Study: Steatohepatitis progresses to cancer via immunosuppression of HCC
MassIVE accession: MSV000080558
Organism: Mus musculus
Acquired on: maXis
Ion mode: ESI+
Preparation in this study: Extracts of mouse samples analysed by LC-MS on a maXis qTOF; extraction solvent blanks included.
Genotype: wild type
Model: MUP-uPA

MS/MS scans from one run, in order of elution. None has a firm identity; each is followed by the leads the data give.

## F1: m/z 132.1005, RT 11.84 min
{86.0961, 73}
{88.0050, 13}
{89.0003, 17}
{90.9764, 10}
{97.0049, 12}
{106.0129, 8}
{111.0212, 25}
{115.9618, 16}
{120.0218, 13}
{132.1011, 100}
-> Likely formula C6H13NO2 ([M+H]+, ion C6H14NO2+).

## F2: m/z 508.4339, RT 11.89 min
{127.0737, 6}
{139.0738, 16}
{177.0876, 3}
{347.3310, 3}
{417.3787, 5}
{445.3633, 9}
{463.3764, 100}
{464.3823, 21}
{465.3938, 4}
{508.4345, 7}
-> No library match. Tentative formulas, best first: C31H58NO4+ 0.59. Assuming C31H58NO4+: fragments: 465.3938 C29H53O4+, 463.3764 C29H51O4+, 445.3633 C29H49O3+, 139.0738 C8H11O2+, 127.0737 C7H11O2+. Precursor loses C2H7N to 463.3764.

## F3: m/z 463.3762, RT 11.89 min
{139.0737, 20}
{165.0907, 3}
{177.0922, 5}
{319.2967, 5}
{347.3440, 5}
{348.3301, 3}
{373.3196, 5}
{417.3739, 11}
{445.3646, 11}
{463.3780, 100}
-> Best ion formula, uncertain: C29H51O4+.
Peaks: 139.0737 C8H11O2+ | 165.0907 C10H13O2+ | 319.2967 C22H39O+ | 417.3739 C28H49O2+ (CH2O2 lost) | 445.3646 C29H49O3+ (H2O lost) | 463.3780 precursor

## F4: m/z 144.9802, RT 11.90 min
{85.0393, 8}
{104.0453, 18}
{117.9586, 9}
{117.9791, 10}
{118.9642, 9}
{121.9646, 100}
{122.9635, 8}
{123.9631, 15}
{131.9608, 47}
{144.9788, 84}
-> Likely inorganic or metal-containing ion.

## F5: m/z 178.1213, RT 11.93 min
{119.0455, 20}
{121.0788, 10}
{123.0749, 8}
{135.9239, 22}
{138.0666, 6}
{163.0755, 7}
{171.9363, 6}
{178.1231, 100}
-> The ion is C11H16NO+. This scan alone may not settle the call.

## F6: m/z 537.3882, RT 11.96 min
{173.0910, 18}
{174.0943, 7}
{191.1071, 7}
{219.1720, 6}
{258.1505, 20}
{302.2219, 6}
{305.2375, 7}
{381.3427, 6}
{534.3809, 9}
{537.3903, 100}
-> Best ion formula, uncertain: C33H54NaO4+. This ion alone may not settle the call.

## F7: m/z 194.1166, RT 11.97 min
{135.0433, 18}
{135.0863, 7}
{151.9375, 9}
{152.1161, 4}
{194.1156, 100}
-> Best ion formula, uncertain: C11H16NO2+.

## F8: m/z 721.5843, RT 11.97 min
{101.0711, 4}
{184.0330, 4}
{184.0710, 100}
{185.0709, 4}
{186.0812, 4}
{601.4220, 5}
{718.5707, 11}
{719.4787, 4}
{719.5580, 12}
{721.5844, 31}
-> Likely formula C39H78NO7P ([M+NH4]+, ion C39H82N2O7P+).
Peaks: 101.0711 C4H9N2O+ | 184.0710 C5H15NO4P+ | 721.5844 precursor

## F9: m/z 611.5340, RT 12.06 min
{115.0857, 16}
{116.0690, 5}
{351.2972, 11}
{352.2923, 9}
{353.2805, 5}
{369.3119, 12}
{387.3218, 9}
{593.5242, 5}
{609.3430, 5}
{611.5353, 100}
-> [M+H]+ of C36H70N2O5; probably NAOrn 15:0/16:0, CCCCCCCCCCCCCCC(=O)OC(CCCCCCCC)CCCCCCC(=O)NC(CCCN)C(=O)O or a near isomer. Likely class: Carboxylic acids and derivatives.
Peaks: 115.0857 C5H11N2O+ | 116.0690 C5H10NO2+ | 351.2972 C21H39N2O2+ | 353.2805 C20H37N2O3+ | 369.3119 C21H41N2O3+ | 387.3218 C21H43N2O4+ | 593.5242 C36H69N2O4+ (H2O lost) | 611.5353 precursor

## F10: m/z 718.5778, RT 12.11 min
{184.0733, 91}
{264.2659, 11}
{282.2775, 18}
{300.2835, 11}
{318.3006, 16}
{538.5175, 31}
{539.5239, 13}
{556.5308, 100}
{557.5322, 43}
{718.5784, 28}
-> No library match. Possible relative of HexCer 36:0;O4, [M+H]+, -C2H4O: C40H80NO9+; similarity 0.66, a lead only. Tentative formulas, best first: C40H80NO9+ 0.50. Precursor loses C6H12O6 to 538.5175.

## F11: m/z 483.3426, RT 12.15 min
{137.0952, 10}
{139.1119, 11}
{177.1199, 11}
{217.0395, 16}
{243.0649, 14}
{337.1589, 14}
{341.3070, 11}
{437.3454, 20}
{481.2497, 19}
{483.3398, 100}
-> Best ion formula, uncertain: C31H47O4+. This scan alone may not settle the call.

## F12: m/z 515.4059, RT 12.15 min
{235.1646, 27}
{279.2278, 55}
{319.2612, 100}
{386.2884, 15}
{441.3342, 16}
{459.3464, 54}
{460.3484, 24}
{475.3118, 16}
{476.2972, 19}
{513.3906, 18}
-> Best ion formula, uncertain: C33H55O4+. This scan alone may not settle the call.
Peaks: 235.1646 C15H23O2+ | 279.2278 C18H31O2+ | 319.2612 C21H35O2+ | 441.3342 C29H45O3+ (C4H10O lost) | 459.3464 C29H47O4+ (C4H8 lost)

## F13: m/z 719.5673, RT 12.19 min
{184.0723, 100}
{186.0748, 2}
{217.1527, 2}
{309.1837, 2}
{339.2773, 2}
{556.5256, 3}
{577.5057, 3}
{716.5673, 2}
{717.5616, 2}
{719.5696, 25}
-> Likely formula C39H79N2O7P ([M+H]+, ion C39H80N2O7P+).

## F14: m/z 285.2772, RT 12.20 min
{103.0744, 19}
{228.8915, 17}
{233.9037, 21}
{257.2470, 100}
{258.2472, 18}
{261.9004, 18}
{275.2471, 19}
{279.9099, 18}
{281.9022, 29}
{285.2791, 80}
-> [M+H]+ of C18H36O2; probably ethyl hexadecanoate, CCCCCCCCCCCCCCCC(=O)OCC or a near isomer. Some main peaks are unassigned, so the spectrum may be mixed.

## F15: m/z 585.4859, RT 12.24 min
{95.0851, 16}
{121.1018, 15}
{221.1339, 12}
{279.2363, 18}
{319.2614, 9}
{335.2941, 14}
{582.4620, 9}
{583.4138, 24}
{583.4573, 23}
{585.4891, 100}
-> Best ion formula, uncertain: C38H65O4+. This scan alone may not settle the call.

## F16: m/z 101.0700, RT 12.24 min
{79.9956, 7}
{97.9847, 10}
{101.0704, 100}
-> Best ion formula, uncertain: C4H9N2O+. This scan alone may not settle the call.

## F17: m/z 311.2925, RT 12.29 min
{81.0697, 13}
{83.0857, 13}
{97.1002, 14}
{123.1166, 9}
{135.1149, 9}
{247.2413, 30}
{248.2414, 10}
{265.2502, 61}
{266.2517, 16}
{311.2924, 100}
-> Likely formula C20H38O2 ([M+H]+, ion C20H39O2+).
Peaks: 81.0697 C6H9+ | 83.0857 C6H11+ | 97.1002 C7H13+ | 123.1166 C9H15+ | 135.1149 C10H15+ | 247.2413 C18H31+ (C2H8O2 lost) | 265.2502 C18H33O+ (C2H6O lost) | 311.2924 precursor

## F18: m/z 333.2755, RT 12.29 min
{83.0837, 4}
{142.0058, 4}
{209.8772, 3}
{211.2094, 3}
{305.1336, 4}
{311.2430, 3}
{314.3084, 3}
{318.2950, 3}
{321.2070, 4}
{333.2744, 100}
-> The ion is C20H38NaO2+. This ion alone may not settle the call.

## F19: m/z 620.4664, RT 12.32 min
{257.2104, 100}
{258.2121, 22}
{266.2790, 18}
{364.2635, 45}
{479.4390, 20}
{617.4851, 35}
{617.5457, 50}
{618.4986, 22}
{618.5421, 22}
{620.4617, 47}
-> The ion is C33H67NO7P+. This scan alone may not settle the call.

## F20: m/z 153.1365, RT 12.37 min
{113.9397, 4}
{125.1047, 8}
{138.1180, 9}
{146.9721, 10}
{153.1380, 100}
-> Best ion formula, uncertain: C9H17N2+.

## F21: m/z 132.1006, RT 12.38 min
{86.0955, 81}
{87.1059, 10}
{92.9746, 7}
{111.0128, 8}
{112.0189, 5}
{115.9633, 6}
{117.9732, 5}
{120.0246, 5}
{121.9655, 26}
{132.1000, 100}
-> Likely formula C6H13NO2 ([M+H]+, ion C6H14NO2+). This scan alone may not settle the call.
Peaks: 86.0955 C5H12N+ (CH2O2 lost) | 132.1000 precursor
Chance of each structure for C6H13NO2 [M+H]+: Isoleucine, CCC(C)C(N)C(=O)O 23% | Leucine, CC(C)CC(N)C(=O)O 5% | none of these 72%

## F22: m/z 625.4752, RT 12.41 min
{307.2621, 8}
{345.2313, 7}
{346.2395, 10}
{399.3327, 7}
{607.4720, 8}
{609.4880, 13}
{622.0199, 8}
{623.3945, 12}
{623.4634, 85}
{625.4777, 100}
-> Best ion formula, uncertain: C40H65O5+. This scan alone may not settle the call.

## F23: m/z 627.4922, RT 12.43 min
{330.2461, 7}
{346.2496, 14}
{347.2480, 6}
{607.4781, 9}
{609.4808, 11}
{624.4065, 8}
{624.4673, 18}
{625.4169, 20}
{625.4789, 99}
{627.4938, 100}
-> Best ion formula, uncertain: C38H68NaO5+. This ion alone may not settle the call.

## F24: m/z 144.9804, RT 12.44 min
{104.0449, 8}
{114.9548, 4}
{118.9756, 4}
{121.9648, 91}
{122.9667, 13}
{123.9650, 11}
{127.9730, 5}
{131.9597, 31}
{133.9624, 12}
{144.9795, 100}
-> Likely inorganic or metal-containing ion.

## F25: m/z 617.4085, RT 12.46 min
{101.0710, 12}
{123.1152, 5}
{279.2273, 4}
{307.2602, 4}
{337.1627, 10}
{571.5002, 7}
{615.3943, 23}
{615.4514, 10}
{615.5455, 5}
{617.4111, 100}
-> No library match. No formula scored well. By mass alone: 101.0710 C4H9N2O+.

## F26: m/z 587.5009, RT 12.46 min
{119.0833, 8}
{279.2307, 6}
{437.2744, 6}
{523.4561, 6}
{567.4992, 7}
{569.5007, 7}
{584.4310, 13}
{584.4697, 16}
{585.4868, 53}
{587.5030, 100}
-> Best ion formula, uncertain: C38H67O4+. This scan alone may not settle the call.

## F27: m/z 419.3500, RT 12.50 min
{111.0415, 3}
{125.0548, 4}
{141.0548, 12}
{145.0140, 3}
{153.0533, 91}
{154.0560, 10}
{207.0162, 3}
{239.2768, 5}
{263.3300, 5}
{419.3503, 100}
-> Best ion formula, uncertain: C27H47O3+. This scan alone may not settle the call.
Peaks: 141.0548 C7H9O3+ | 153.0533 C8H9O3+ | 419.3503 precursor

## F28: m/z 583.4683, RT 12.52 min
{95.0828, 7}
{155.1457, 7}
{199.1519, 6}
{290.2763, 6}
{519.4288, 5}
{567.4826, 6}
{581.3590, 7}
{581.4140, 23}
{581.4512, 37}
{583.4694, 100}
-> The ion is C36H64NaO4+. This ion alone may not settle the call.

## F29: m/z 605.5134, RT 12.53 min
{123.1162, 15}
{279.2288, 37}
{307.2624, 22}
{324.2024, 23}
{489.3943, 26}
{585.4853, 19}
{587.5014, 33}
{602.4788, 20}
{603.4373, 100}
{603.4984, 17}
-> Best ion formula, uncertain: C38H69O5+. This scan alone may not settle the call.

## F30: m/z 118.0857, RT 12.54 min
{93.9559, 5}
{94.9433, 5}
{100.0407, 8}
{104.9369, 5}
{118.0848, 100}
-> Best ion formula, uncertain: C5H12NO2+.

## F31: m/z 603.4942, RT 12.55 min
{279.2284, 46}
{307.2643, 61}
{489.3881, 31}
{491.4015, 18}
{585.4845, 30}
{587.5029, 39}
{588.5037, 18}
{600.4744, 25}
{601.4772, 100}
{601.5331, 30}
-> Best ion formula, uncertain: C38H67O5+.

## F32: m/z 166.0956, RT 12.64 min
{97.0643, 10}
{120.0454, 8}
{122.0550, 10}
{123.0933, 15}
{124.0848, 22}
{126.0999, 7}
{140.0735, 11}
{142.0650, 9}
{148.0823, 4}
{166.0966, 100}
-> Best ion formula, uncertain: C8H12N3O+. This scan alone may not settle the call.

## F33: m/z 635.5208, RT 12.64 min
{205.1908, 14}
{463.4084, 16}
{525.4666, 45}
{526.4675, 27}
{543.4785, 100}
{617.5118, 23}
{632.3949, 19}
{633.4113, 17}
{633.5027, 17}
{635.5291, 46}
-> Best ion formula, uncertain: C39H71O6+.
Peaks: 463.4084 C30H55O3+ | 525.4666 C36H61O2+ | 543.4785 C36H63O3+ (C3H8O3 lost) | 617.5118 C39H69O5+ (H2O lost)

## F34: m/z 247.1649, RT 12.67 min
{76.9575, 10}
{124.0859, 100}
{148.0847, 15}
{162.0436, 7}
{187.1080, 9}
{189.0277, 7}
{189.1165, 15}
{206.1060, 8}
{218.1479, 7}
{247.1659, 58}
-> Best ion formula, uncertain: C12H19N6+. This scan alone may not settle the call.
Peaks: 124.0859 C6H10N3+ | 148.0847 C8H10N3+ (C4H9N3 lost) | 247.1659 precursor
